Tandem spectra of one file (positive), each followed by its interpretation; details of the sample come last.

{"title": 1, "precursor": 360.1813, "precursorCharge": "1+", "mzs": [55.0549,57.0340,59.0495,67.0547,69.0340,69.0701,71.0494,73.0652,75.0444,79.0544,81.0701,85.0285,85.0648,93.0698,95.0490,95.0856,97.0650,99.0442,101.0599,105.0334,106.0370,107.0853,107.9670,109.1013,111.0807,113.0598,115.0757,121.1012,123.0810,149.0599,157.0869,163.0755,164.0793], "intensities": [7.6,12.2,8.7,9.5,3.9,11.3,14.8,8.0,4.4,4.8,5.2,5.5,7.0,5.6,7.2,10.8,45.1,73.2,15.1,8.1,5.3,5.4,100.0,5.2,12.5,28.7,13.2,6.4,18.5,9.4,7.5,23.8,15.2], "label": ["C4H7+","C3H5O+","C3H7O+","C5H7+","","C5H9+","C4H7O+","C4H9O+","C3H7O2+","C6H7+","C6H9+","C4H5O2+","C5H9O+","C7H9+","C6H7O+","C7H11+","C6H9O+","C5H7O2+","C5H9O2+","C7H5O+","","C8H11+","","C8H13+","C7H11O+","C6H9O2+","C6H11O2+","C9H13+","C8H11O+","C9H9O2+","C8H13O3+","C10H11O2+",""]}
Assignment: Composition C20H26NO5+; not identified further. Class: Benzene and substituted derivatives. A better scan would help confirm this. It comes off at 316 s.

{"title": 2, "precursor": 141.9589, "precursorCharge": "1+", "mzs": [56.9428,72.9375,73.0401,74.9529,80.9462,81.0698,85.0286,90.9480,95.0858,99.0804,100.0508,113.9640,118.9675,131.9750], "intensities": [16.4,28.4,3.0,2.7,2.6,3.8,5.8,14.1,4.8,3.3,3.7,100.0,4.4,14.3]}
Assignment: Likely inorganic or metal-containing ion. It comes off at 340 s.

{"title": 3, "precursor": 272.2585, "precursorCharge": "1+", "mzs": [57.0704,60.0041,61.0289,71.0859,72.0892,83.0857,85.1014,86.0604,90.0979,95.0860,97.0651,99.0445,101.0597,104.0707,104.8940,105.0741,106.0869,109.0650,109.1014,111.0442,111.0804,113.0599,118.9243,121.1015,123.0809,123.1164,193.1237,202.1663,211.1333,221.1178,239.1278,272.2590], "intensities": [42.9,3.7,7.5,36.2,5.0,5.3,27.5,5.0,4.7,6.8,10.9,8.0,8.8,100.0,4.2,12.9,6.4,8.7,8.6,7.3,7.2,20.5,4.1,9.0,17.3,6.4,12.3,4.4,6.6,13.0,12.9,62.0], "label": ["C4H9+","","C2H5O2+","C5H11+","","C6H11+","C6H13+","","","C7H11+","C6H9O+","C5H7O2+","C5H9O2+","","","","","C7H9O+","C8H13+","","C7H11O+","C6H9O2+","","C9H13+","C8H11O+","C9H15+","","","","","","C16H34NO2+ precursor"]}
Assignment: Composition C16H34NO2+; not identified further. A better scan would help confirm this. It comes off at 306 s.

{"title": 4, "precursor": 318.1914, "precursorCharge": "1+", "mzs": [55.0549,57.0705,59.0497,69.0703,81.0701,83.0859,85.0649,95.0496,95.0854,97.0652,97.1012,99.0442,101.0601,105.0336,106.0373,107.9670,109.0649,109.1014,111.0809,113.0598,115.0756,121.1015,123.0810,123.1170,125.0961,137.0968,141.0914,149.0601,150.0634,151.0654,152.0680,155.1069,169.0865,169.1592,181.1593,214.9893], "intensities": [7.6,5.1,5.6,15.6,8.3,7.5,5.1,4.2,22.0,25.8,4.2,24.6,25.6,13.1,11.6,14.3,12.0,26.9,5.6,5.9,14.4,3.8,19.6,9.6,4.7,9.1,4.4,85.6,100.0,72.8,12.3,5.3,6.4,12.2,9.0,4.0], "label": ["C4H7+","C4H9+","C3H7O+","C5H9+","C6H9+","C6H11+","C5H9O+","C6H7O+","C7H11+","C6H9O+","C7H13+","C5H7O2+","C5H9O2+","C7H5O+","","","C7H9O+","C8H13+","C7H11O+","C6H9O2+","C6H11O2+","","C8H11O+","C9H15+","C8H13O+","C9H13O+","C8H13O2+","C9H9O2+","","","","C9H15O2+","C9H13O3+","C11H21O+","C12H21O+",""]}
Assignment: Ion C15H28NO6+, likely [M+NH4]+ of C15H24O6; structure open. A better scan would help confirm this. It comes off at 317 s.

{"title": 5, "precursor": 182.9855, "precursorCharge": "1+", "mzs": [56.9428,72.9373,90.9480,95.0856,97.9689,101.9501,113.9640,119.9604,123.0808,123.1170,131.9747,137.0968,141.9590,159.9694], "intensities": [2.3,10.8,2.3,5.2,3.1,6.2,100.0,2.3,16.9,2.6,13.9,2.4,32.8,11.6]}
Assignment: Likely inorganic or metal-containing ion. It comes off at 350 s.

{"title": 6, "precursor": 395.4000, "precursorCharge": "1+", "mzs": [58.0657,81.0701,84.0810,85.0841,89.0600,123.1171,124.1203,135.0063,140.1436,254.9740,256.2640,322.3118,378.3729,382.3575,395.3996], "intensities": [52.2,2.1,100.0,2.8,2.4,55.7,2.6,2.1,3.5,2.5,8.8,18.9,10.4,2.5,20.0], "label": ["C3H8N+","","C5H10N+","","","C9H15+","","","","","C16H34NO+","C21H40NO+","C25H48NO+","","C25H51N2O+ precursor"]}
Assignment: Likely N-(2,2,6,6-tetramethylpiperidin-4-yl)hexadecanamide, CCCCCCCCCCCCCCCC(=O)NC1CC(C)(C)NC(C)(C)C1 or a close isomer (C25H50N2O, [M+H]+). Class: Fatty Acyls. It comes off at 349 s.
Possible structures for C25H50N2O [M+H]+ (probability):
- N-(2,2,6,6-tetramethylpiperidin-4-yl)hexadecanamide, CCCCCCCCCCCCCCCC(=O)NC1CC(C)(C)NC(C)(C)C1 0.70
- none of these 0.30

{"title": 7, "precursor": 315.1230, "precursorCharge": "1+", "mzs": [105.0338,106.0370,149.0600,150.0634,151.0655], "intensities": [16.5,9.9,100.0,96.0,11.9], "label": ["C7H5O+ benzoyl","","C9H9O2+ (piece *CCOC(=O)c1ccccc1)","",""]}
Assignment: [M+H]+ of C18H18O5, probably Diethylene glycol dibenzoate, O=C(OCCOCCOC(=O)c1ccccc1)c1ccccc1. It comes off at 318 s.
Possible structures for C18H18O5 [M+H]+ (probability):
- Diethylene glycol dibenzoate, O=C(OCCOCCOC(=O)c1ccccc1)c1ccccc1 0.82
- none of these 0.18

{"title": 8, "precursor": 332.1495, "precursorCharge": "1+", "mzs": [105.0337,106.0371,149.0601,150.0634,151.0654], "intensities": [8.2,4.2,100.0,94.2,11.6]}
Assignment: Composition C18H22NO5+; not identified further. Some main peaks are unassigned, so the spectrum may be mixed. It comes off at 318 s.

{"title": 9, "precursor": 344.2589, "precursorCharge": "1+", "mzs": [107.9669,215.1070,216.1104,257.1538,258.1573], "intensities": [4.6,100.0,25.9,58.0,17.8], "label": ["","C14H15O2+","","C17H21O2+",""]}
Assignment: Ion formula probably C22H34NO2+. It comes off at 329 s.

{"title": 10, "precursor": 163.0754, "precursorCharge": "1+", "mzs": [52.0078,69.9998,73.0289,74.0442,76.9562,85.0357,96.9019,105.0337,112.1200,116.0707,148.1301,163.0758], "intensities": [2.5,2.5,2.9,2.7,3.3,3.3,3.5,100.0,3.0,10.6,2.9,39.9], "label": ["","","","","","","","C7H5O+","","","","C10H11O2+ precursor"]}
Assignment: Ion C10H11O2+, likely [M+H]+ of C10H10O2; structure open. A better scan would help confirm this. It comes off at 339 s.
Possible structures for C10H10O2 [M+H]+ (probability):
- Allyl benzoate, C=CCOC(=O)c1ccccc1 0.23
- Benzoylacetone, CC(=O)CC(=O)c1ccccc1 0.09
- 1-(7-methoxycyclohepta-1,3,4,6-tetraen-1-yl)ethanone, COC1=CC=C=CC=C1C(C)=O 0.03
- none of these 0.65

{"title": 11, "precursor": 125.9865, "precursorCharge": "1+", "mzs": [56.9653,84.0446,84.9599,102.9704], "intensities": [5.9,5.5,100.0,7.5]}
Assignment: Probably not a sample metabolite as such: calcium adduct ion, CaC3H4NO2+. It comes off at 344 s.

{"title": 12, "precursor": 247.2269, "precursorCharge": "1+", "mzs": [57.0704,59.0496,71.0858,85.1012,89.0597,101.0599,107.0704,109.0648,124.0873,140.9499,148.0865,165.1130,169.0858], "intensities": [41.7,18.0,43.5,26.0,32.9,5.6,15.0,8.5,100.0,3.7,5.0,5.0,8.0], "label": ["C4H9+","C3H7O+","C5H11+","C6H13+","","C5H9O2+","C4H11O3+","","","","","",""]}
Assignment: Composition C14H31O3+; not identified further. Class: Organooxygen compounds. It comes off at 346 s.

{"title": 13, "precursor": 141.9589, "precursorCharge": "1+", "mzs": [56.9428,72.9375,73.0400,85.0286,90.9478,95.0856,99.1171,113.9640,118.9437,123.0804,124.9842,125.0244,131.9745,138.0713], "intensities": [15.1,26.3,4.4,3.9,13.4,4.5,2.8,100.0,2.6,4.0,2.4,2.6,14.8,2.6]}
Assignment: Likely inorganic or metal-containing ion. It comes off at 313 s.

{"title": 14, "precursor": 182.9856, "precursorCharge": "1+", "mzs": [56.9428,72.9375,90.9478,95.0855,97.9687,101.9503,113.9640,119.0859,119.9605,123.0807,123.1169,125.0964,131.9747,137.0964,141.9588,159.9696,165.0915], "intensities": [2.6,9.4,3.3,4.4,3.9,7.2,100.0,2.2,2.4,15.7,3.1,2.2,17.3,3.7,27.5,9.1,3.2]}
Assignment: Likely inorganic or metal-containing ion. It comes off at 325 s.

{"title": 15, "precursor": 314.2690, "precursorCharge": "1+", "mzs": [69.0703,81.0700,83.0859,95.0857,97.1015,98.9842,105.0337,107.0859,109.1014,111.0807,111.1170,113.0595,119.0857,121.1016,123.1174,127.1123,135.1174,137.0965,137.1330,139.1121,149.0600,149.1331,151.1124,151.1482,155.1070,163.1476,165.1649,173.1328,203.1797,221.1911,233.2262,243.2102,261.2213,279.2322,280.2353,297.2408], "intensities": [4.8,4.5,4.1,8.5,3.2,2.4,7.4,2.8,34.6,3.3,5.5,3.1,2.2,5.0,9.1,3.5,3.2,14.8,5.0,6.2,100.0,15.4,4.0,5.7,6.0,3.7,3.3,2.8,6.8,2.3,10.2,6.0,6.9,44.4,6.0,2.9], "label": ["C5H9+","C6H9+","C6H11+","C7H11+","","","C7H5O+","","C8H13+","","C8H15+","","","C9H13+","C9H15+","","","C9H13O+","C10H17+","C9H15O+","","C11H17+","","C11H19+","C9H15O2+","","","","C15H23+","","C17H29+","C18H27+","C18H29O+","C18H31O2+","",""]}
Assignment: Composition C18H36NO3+; not identified further. It comes off at 341 s.

{"title": 16, "precursor": 390.2487, "precursorCharge": "1+", "mzs": [57.0341,57.0704,71.0857,90.9766,95.0859,97.0650,99.0440,101.0599,107.0859,107.9669,109.0648,111.0804,113.0597,115.0753,123.0806,127.9877,147.1515,149.0236,154.9779,169.0857], "intensities": [7.2,8.1,11.5,7.0,9.5,19.9,24.2,9.2,7.3,20.6,5.7,7.0,11.4,6.7,14.7,4.4,4.4,100.0,4.8,8.9], "label": ["C3H5O+","C4H9+","C5H11+","","C7H11+","C6H9O+","C5H7O2+","C5H9O2+","C8H11+","","C7H9O+","C7H11O+","C6H9O2+","C6H11O2+","C8H11O+","","","C8H5O3+","","C9H13O3+"]}
Assignment: Ion formula probably C19H36NO7+. It comes off at 305 s.

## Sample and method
Source: Homo sapiens
Acquired on: Q Exactive
Study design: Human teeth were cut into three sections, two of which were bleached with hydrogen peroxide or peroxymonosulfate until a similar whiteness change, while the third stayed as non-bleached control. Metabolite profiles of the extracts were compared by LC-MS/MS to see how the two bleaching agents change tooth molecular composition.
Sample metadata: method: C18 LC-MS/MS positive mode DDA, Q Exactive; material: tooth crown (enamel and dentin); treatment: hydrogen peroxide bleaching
Study: phase 3 300 human teeth samples
